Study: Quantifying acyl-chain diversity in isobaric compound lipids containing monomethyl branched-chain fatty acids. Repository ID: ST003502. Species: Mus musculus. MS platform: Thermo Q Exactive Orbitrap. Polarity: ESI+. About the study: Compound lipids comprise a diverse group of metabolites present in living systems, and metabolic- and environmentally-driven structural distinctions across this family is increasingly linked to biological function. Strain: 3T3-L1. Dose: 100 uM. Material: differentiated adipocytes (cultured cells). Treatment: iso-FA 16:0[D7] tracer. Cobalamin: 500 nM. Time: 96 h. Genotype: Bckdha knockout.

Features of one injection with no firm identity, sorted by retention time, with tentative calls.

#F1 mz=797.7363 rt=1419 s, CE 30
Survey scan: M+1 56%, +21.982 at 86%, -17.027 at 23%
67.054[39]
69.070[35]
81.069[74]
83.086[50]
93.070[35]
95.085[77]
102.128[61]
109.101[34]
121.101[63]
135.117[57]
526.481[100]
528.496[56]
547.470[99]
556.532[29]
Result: Small ions: 121.101 C9H13+, 109.101 C8H13+, 102.128 C6H16N+, 95.085 C7H11+, 93.070 C7H9+, 83.086 C6H11+, 81.069 C6H9+, 69.070 C5H9+, 67.054 C5H7+.

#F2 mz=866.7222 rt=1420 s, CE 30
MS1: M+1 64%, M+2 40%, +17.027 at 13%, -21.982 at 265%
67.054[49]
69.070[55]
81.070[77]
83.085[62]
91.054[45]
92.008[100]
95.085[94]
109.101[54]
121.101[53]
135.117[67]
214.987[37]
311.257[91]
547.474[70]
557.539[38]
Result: Tentative composition C55H96NO6+. Confidence 0.82.
Fragment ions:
  547.474 = C38H61NO+•
  311.257 = C19H35O3+
  135.117 = C10H15+
  121.101 = C9H13+
  109.101 = C8H13+
  95.085 = C7H11+
  91.054 = C7H7+
  83.085 = C6H11+
  81.070 = C6H9+
  69.070 = C5H9+
  67.054 = C5H7+

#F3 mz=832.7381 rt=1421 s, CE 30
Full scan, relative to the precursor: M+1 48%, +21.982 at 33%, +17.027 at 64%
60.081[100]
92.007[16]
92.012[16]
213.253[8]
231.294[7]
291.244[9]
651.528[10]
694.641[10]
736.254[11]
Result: Tentative composition C52H98NO6+. This scan alone may not settle the call. Confidence 0.81.

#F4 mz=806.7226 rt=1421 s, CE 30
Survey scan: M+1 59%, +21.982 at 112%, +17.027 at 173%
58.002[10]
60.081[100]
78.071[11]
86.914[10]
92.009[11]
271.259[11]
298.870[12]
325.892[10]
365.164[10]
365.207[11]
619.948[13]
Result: Tentative composition C50H96NO6+. Confidence 0.68.

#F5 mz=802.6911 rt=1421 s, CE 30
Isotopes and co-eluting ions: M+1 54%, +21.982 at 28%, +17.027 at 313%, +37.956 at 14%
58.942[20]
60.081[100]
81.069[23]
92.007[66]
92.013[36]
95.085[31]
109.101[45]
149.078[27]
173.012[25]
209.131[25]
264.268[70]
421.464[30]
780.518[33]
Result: Tentative composition C50H92NO6+. Confidence 0.80.
Fragment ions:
  264.268 = C18H34N+
  109.101 = C8H13+
  95.085 = C7H11+
  81.069 = C6H9+

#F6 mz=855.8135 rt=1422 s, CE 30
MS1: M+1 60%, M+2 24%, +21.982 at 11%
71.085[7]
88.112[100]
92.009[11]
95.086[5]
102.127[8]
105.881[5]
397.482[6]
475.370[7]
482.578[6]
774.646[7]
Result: Small ions: 102.127 C6H16N+, 95.086 C7H11+, 88.112 C5H14N+, 71.085 C5H11+.

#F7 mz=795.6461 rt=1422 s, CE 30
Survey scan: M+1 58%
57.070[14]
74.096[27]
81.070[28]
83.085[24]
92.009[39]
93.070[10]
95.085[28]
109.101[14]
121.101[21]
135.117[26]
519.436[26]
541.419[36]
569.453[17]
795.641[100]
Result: Composition C49H88NaO6+; not identified further. Confidence 0.96.
Fragment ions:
  795.641 = C49H88NaO6+ (precursor)
  541.419 = C33H58NaO4+
  519.436 = C31H60NaO4+
  135.117 = C10H15+
  121.101 = C9H13+
  109.101 = C8H13+
  95.085 = C7H11+
  93.070 = C7H9+
  83.085 = C6H11+
  81.070 = C6H9+
  57.070 = C4H9+

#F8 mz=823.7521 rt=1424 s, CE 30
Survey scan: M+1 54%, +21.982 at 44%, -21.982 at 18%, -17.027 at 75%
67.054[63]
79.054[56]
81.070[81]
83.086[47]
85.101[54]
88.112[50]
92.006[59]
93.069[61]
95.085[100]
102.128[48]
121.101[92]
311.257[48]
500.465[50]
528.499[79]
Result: Small ions: 121.101 C9H13+, 102.128 C6H16N+, 95.085 C7H11+, 93.069 C7H9+, 88.112 C5H14N+, 85.101 C6H13+, 83.086 C6H11+, 81.070 C6H9+, 79.054 C6H7+, 67.054 C5H7+.

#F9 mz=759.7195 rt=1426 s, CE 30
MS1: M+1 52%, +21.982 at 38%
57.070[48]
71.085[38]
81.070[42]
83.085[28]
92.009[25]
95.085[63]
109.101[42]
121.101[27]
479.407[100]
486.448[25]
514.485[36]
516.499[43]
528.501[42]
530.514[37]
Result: Small ions: 121.101 C9H13+, 109.101 C8H13+, 95.085 C7H11+, 83.085 C6H11+, 81.070 C6H9+, 71.085 C5H11+, 57.070 C4H9+.

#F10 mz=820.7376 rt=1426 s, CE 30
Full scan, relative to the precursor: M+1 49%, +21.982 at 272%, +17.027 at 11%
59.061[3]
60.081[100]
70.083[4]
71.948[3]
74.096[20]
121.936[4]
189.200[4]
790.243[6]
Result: Tentative composition C51H98NO6+. Confidence 0.66.

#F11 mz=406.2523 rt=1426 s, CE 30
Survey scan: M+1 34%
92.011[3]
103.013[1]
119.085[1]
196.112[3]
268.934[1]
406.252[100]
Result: Tentative composition C30H32N+.

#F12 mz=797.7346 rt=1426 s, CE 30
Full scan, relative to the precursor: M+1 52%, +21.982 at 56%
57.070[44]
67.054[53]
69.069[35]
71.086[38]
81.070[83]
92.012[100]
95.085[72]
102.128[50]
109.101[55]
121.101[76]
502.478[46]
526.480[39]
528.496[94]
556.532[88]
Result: Small ions: 121.101 C9H13+, 109.101 C8H13+, 102.128 C6H16N+, 95.085 C7H11+, 81.070 C6H9+, 71.086 C5H11+, 69.069 C5H9+, 67.054 C5H7+, 57.070 C4H9+.

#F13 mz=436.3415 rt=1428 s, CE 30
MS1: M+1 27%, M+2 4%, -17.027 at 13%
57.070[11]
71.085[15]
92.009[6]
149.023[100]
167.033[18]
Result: Likely formula C26H42O4 ([M+NH4]+, ion C26H46NO4+). Class: Benzene and substituted derivatives. Confidence 0.92.
Fragment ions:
  167.033 = C8H7O4+
  149.023 = C8H5O3+
  71.085 = C5H11+
  57.070 = C4H9+
Possible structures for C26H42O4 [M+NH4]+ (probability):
  Dinonyl phthalate, CCCCCCCCCOC(=O)c1ccccc1C(=O)OCCCCCCCCC 0.11
  Octyl decyl phthalate, CCCCCCCCCCOC(=O)c1ccccc1C(=O)OCCCCCCCC 0.05
  1-O-heptyl 2-O-undecyl benzene-1,2-dicarboxylate, CCCCCCCCCCCOC(=O)c1ccccc1C(=O)OCCCCCCC 0.04
  bis(2-ethylheptyl) benzene-1,2-dicarboxylate, CCCCCC(CC)COC(=O)c1ccccc1C(=O)OCC(CC)CCCCC 0.03
  other 0.77

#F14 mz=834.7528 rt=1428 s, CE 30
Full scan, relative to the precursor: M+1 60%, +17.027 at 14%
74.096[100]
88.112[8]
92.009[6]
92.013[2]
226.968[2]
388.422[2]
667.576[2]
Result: Tentative composition C52H100NO6+. Confidence 0.84.

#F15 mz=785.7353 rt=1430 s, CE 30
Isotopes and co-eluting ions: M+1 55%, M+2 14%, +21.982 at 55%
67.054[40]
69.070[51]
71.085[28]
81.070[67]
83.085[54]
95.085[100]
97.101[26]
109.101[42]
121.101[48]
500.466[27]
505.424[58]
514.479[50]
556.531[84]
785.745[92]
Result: Small ions: 121.101 C9H13+, 109.101 C8H13+, 97.101 C7H13+, 95.085 C7H11+, 83.085 C6H11+, 81.070 C6H9+, 71.085 C5H11+, 69.070 C5H9+, 67.054 C5H7+.

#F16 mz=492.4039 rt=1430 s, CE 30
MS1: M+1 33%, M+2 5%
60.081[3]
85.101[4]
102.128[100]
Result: Tentative composition C30H54NO4+. Confidence 0.81.
Fragment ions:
  85.101 = C6H13+

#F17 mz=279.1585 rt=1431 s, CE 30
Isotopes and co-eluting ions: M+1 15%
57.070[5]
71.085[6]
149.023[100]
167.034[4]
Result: Tentatively MEHP, CCCCC(CC)COC(=O)c1ccccc1C(=O)O (C16H22O4, [M+H]+). Class: Benzene and substituted derivatives. Confidence 0.66.
Fragment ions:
  149.023 = C8H5O3+
  71.085 = C5H11+
  57.070 = C4H9+
Possible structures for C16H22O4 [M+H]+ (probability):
  MEHP, CCCCC(CC)COC(=O)c1ccccc1C(=O)O 0.66
  Octyl hydrogen phthalate, CCCCCCCCOC(=O)c1ccccc1C(=O)O 0.04
  other 0.30

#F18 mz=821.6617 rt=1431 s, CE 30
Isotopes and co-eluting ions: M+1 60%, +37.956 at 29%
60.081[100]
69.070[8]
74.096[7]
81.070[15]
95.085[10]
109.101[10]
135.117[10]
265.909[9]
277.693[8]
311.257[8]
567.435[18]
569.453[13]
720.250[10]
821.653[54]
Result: Small ions: 109.101 C8H13+, 95.085 C7H11+, 81.070 C6H9+, 74.096 C4H12N+, 69.070 C5H9+, 60.081 C3H10N+.

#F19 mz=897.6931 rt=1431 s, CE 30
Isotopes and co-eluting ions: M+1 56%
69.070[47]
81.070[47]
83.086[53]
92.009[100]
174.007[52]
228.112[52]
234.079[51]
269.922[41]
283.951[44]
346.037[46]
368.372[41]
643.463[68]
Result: Likely formula C57H94O6 ([M+Na]+, ion C57H94NaO6+). Class: Glycerolipids. This scan alone may not settle the call. Confidence 0.90.
Fragment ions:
  228.112 = C13H17NaO2+•
  83.086 = C6H11+
  81.070 = C6H9+
  69.070 = C5H9+

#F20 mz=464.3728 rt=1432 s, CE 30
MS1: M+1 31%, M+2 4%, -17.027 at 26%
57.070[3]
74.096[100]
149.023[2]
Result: Tentative composition C28H50NO4+. Confidence 0.78.
Fragment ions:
  74.096 = C4H12N+

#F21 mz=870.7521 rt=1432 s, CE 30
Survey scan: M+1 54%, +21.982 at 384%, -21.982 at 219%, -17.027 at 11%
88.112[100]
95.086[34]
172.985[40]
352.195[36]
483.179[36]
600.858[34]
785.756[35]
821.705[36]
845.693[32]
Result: Tentative composition C55H100NO6+.

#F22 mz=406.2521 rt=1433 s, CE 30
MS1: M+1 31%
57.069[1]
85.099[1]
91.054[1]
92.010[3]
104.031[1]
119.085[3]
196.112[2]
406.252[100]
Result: [M+H]+ of C30H31N; probably diAMS, CC(C)(c1ccccc1)c1ccc(Nc2ccc(C(C)(C)c3ccccc3)cc2)cc1 or a near isomer. Class: Benzene and substituted derivatives. Confidence 0.84.
Fragment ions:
  406.252 = C30H32N+ (precursor)
  196.112 = C14H14N+
  119.085 = C9H11+
  91.054 = C7H7+
  57.069 = C4H9+
Possible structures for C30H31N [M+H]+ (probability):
  diAMS, CC(C)(c1ccccc1)c1ccc(Nc2ccc(C(C)(C)c3ccccc3)cc2)cc1 0.48
  other 0.52

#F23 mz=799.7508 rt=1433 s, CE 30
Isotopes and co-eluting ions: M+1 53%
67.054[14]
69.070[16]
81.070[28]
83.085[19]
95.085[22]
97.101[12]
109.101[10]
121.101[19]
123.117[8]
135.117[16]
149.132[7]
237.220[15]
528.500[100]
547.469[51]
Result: Small ions: 149.132 C11H17+, 135.117 C10H15+, 123.117 C9H15+, 121.101 C9H13+, 109.101 C8H13+, 97.101 C7H13+, 95.085 C7H11+, 83.085 C6H11+, 81.070 C6H9+, 69.070 C5H9+, 67.054 C5H7+.

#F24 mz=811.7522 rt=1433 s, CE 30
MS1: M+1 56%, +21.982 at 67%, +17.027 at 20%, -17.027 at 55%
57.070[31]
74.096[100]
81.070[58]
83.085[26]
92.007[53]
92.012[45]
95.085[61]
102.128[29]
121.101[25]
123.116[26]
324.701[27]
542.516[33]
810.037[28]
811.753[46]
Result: Tentative composition C49H99N2O6+. This ion alone may not settle the call. Confidence 0.50.
Fragment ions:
  811.753 = C49H99N2O6+ (precursor)
  123.116 = C9H15+
  121.101 = C9H13+
  102.128 = C6H16N+
  95.085 = C7H11+
  83.085 = C6H11+
  81.070 = C6H9+
  74.096 = C4H12N+
  57.070 = C4H9+

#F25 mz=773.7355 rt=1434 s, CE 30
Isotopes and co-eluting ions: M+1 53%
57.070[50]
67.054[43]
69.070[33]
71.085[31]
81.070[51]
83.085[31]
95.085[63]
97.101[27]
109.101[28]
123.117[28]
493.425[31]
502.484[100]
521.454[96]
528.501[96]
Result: Small ions: 123.117 C9H15+, 109.101 C8H13+, 97.101 C7H13+, 95.085 C7H11+, 83.085 C6H11+, 81.070 C6H9+, 71.085 C5H11+, 69.070 C5H9+, 67.054 C5H7+, 57.070 C4H9+.

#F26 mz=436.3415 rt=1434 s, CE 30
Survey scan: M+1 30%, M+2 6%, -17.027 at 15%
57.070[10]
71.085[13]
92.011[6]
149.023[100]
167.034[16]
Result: Likely formula C26H42O4 ([M+NH4]+, ion C26H46NO4+). Class: Benzene and substituted derivatives. Confidence 0.92.
Fragment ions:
  167.034 = C8H7O4+
  149.023 = C8H5O3+
  71.085 = C5H11+
  57.070 = C4H9+
Possible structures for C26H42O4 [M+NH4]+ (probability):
  Dinonyl phthalate, CCCCCCCCCOC(=O)c1ccccc1C(=O)OCCCCCCCCC 0.11
  Octyl decyl phthalate, CCCCCCCCCCOC(=O)c1ccccc1C(=O)OCCCCCCCC 0.05
  1-O-heptyl 2-O-undecyl benzene-1,2-dicarboxylate, CCCCCCCCCCCOC(=O)c1ccccc1C(=O)OCCCCCCC 0.04
  bis(2-ethylheptyl) benzene-1,2-dicarboxylate, CCCCCC(CC)COC(=O)c1ccccc1C(=O)OCC(CC)CCCCC 0.03
  other 0.77

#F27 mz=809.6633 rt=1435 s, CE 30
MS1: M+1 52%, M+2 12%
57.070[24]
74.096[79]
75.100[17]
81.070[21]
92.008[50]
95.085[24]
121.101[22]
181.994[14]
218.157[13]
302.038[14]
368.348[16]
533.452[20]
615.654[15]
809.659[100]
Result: Composition C50H90NaO6+; not identified further. This scan alone may not settle the call.

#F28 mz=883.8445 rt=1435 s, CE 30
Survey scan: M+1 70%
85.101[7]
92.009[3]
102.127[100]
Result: Small ions: 102.127 C6H16N+, 85.101 C6H13+.

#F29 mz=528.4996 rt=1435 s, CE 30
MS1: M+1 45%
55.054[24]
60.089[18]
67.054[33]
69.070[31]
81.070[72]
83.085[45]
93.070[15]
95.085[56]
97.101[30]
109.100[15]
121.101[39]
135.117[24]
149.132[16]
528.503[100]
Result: Tentative formulas, best first: C32H66NO4+ (score 0.43, explains 73%). Small ions: 149.132 C11H17+, 135.117 C10H15+, 121.101 C9H13+, 109.100 C8H13+, 97.101 C7H13+, 95.085 C7H11+, 93.070 C7H9+, 83.085 C6H11+, 81.070 C6H9+, 69.070 C5H9+, 67.054 C5H7+, 55.054 C4H7+.
